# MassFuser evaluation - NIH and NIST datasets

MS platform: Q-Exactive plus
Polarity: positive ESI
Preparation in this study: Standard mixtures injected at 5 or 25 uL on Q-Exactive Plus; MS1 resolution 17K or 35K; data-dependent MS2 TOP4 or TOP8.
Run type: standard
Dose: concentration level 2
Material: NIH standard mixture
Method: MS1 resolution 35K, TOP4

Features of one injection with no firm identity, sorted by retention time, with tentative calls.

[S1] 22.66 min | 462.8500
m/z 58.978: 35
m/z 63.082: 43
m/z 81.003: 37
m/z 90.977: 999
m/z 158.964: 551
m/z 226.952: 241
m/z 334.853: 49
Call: Likely salt cluster ion: C4H8O10Cl2Na6K+.

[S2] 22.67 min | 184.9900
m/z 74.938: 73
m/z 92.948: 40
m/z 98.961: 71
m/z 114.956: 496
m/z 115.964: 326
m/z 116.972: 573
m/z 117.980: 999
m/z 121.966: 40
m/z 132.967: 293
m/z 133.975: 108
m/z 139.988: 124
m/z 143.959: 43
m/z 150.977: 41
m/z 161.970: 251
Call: Reads as inorganic or metal-containing ion.

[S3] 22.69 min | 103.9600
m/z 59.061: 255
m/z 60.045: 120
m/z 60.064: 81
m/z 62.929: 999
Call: Reads as inorganic or metal-containing ion. A better scan would help confirm this.
